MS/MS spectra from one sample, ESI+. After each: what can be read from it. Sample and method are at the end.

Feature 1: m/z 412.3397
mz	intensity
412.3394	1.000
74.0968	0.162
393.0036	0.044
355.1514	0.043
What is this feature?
Likely CCCCCCCCCCCCCCN(CCOCCO)CCOCCO or a close isomer (C22H47NO4, [M+Na]+). This ion alone may not settle the call. Confidence 0.70. Elutes at 4.7 min.
Annotated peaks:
412.3394 = C22H47NNaO4+ precursor
74.0968 = C4H12N+

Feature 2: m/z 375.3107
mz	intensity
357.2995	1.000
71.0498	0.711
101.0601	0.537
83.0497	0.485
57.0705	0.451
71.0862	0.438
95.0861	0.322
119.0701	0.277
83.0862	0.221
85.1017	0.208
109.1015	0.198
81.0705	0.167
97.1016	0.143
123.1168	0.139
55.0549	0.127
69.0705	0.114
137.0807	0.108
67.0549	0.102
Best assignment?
Small ions: 123.1168 C9H15+, 119.0701 C5H11O3+, 109.1015 C8H13+, 101.0601 C5H9O2+, 97.1016 C7H13+, 95.0861 C7H11+, 85.1017 C6H13+, 83.0862 C6H11+, 83.0497 C5H7O+, 81.0705 C6H9+, 71.0862 C5H11+, 71.0498 C4H7O+, 69.0705 C5H9+, 67.0549 C5H7+, 57.0705 C4H9+. Formula: undetermined. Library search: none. Elutes at 6.1 min.

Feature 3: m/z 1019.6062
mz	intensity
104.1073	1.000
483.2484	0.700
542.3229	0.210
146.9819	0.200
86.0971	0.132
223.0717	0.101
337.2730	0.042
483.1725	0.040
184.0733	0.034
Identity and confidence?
Small ions: 104.1073 C5H14NO+, 86.0971 C5H12N+. Often a marker: 104.1073 (choline); isomers are possible. Formula: undetermined. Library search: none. Elutes at 5.4 min.

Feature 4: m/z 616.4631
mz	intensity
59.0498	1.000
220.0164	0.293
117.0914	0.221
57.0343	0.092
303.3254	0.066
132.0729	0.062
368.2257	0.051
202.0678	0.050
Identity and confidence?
[M+NH4]+ of C30H62O11, probably PPG (10), CC(O)COC(C)COC(C)COC(C)COC(C)COC(C)COC(C)COC(C)COC(C)COC(C)CO. Confidence 0.77. Elutes at 4.6 min.
Annotated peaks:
117.0914 = C6H13O2+
59.0498 = C3H7O+
57.0343 = C3H5O+
Ranked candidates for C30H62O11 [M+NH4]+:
PPG (10), CC(O)COC(C)COC(C)COC(C)COC(C)COC(C)COC(C)COC(C)COC(C)COC(C)CO: 0.77
CC(O)COC(C)COC(C)COC(C)COC(C)COCC(C)OCC(C)OCC(C)OCC(C)OCC(C)O: 0.06
not listed: 0.17

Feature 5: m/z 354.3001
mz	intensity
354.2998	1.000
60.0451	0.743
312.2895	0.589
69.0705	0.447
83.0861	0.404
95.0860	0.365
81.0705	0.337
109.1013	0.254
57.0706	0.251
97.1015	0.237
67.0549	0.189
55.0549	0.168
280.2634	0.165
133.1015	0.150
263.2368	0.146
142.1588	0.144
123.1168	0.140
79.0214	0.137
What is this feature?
C21H40NO3+; most likely C21H39NO3 as [M+H]+. No structure assigned. Confidence 0.76. Elutes at 6.3 min.
Annotated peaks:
354.2998 = C21H40NO3+ precursor
280.2634 = C18H34NO+ (C3H6O2 lost)
263.2368 = C18H31O+ (C3H9NO2 lost)
142.1588 = C9H20N+
133.1015 = C10H13+
123.1168 = C9H15+
109.1013 = C8H13+
97.1015 = C7H13+
95.0860 = C7H11+
83.0861 = C6H11+
81.0705 = C6H9+
69.0705 = C5H9+
67.0549 = C5H7+
60.0451 = C2H6NO+
57.0706 = C4H9+
55.0549 = C4H7+
Ranked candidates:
methyl 10-acetamido-9-hydroxyoctadecanoate, CCCCCCCCC(NC(C)=O)C(O)CCCCCCCC(=O)OC as [M+H-H2O]+: 0.18
CCCCCCCCC1N=C(C)OC1CCCCCCCC(=O)OC as [M+H]+: 0.08
methyl 8-[(2S,3R)-1-acetyl-3-octylaziridin-2-yl]octanoate, CCCCCCCCC1C(CCCCCCCC(=O)OC)N1C(C)=O as [M+H]+: 0.07
CCCCCCCCC1OC(C)=NC1CCCCCCCC(=O)OC as [M+H]+: 0.06
not listed: 0.61

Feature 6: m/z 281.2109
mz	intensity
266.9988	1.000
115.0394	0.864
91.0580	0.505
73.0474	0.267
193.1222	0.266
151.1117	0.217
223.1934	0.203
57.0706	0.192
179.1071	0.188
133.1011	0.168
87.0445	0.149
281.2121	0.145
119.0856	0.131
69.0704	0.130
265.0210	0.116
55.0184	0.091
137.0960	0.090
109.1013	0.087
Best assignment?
Ion formula C17H29O3+; adduct and structure open. Confidence 0.98. Elutes at 5.7 min.
Annotated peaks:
281.2121 = C17H29O3+ precursor
193.1222 = C12H17O2+ (C5H12O lost)
179.1071 = C11H15O2+
151.1117 = C10H15O+
137.0960 = C9H13O+
133.1011 = C10H13+
119.0856 = C9H11+
115.0394 = C5H7O3+
109.1013 = C8H13+
87.0445 = C4H7O2+
69.0704 = C5H9+
57.0706 = C4H9+
55.0184 = C3H3O+

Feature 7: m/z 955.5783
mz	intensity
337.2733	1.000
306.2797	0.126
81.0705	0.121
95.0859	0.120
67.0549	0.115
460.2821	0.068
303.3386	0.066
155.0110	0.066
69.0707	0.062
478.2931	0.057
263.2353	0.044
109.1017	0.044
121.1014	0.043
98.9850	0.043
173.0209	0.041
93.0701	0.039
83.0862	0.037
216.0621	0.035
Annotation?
Ion formula probably C46H89N2O14P2+. Elutes at 5.4 min.

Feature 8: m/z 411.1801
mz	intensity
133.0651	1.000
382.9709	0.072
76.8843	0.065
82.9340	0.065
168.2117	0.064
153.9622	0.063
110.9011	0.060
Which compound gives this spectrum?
Ion formula probably C24H27O6+. Confidence 0.66. Elutes at 5.2 min.
Annotated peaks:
133.0651 = C9H9O+

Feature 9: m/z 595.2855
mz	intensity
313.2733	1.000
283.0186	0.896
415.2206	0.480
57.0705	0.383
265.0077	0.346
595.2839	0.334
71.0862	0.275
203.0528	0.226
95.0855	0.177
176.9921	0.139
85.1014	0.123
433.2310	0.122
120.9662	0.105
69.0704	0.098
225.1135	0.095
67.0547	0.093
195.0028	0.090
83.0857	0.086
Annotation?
Ion formula C25H49NaO12P+; adduct and structure open. Elutes at 8.2 min.

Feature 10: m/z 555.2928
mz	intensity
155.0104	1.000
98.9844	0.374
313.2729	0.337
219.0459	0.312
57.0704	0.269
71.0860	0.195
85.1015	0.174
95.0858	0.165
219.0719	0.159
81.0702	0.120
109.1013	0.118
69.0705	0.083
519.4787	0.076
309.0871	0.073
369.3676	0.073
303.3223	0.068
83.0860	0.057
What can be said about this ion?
Tentatively the lipid LPI 16:0 (C25H49O12P, [M+H-H2O]+). Confidence 0.62. Elutes at 8.2 min.
Annotated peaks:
155.0104 = C3H8O5P+
109.1013 = C8H13+
98.9844 = H4O4P+
95.0858 = C7H11+
85.1015 = C6H13+
83.0860 = C6H11+
81.0702 = C6H9+
71.0860 = C5H11+
69.0705 = C5H9+
57.0704 = C4H9+

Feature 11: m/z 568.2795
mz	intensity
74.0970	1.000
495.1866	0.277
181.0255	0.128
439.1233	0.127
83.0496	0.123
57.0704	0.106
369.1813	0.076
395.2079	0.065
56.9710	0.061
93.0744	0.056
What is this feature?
Small ions: 83.0496 C5H7O+, 74.0970 C4H12N+, 57.0704 C4H9+. Formula: undetermined. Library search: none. Elutes at 5.3 min.

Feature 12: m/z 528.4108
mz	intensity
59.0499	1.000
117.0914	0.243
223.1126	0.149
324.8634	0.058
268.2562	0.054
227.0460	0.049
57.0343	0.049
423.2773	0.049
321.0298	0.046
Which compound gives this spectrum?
Ion formula probably C26H58NO9+. Confidence 0.57. Elutes at 4.0 min.
Annotated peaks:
117.0914 = C6H13O2+
59.0499 = C3H7O+
57.0343 = C3H5O+

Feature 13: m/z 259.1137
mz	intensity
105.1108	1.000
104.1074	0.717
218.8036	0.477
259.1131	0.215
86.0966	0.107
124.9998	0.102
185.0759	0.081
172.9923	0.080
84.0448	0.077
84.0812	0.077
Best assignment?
Ion formula C8H21NO6P+; adduct and structure open. The selected precursor is its M+1 isotope peak. Elutes at 0.5 min.

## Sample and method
Listed for the study as a whole: Botrytis cinerea, Bacillus subtilis
Instrument: Q Exactive HF
Run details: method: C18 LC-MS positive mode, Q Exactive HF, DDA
Project: Botrytis-Bacillus - Interaction
MassIVE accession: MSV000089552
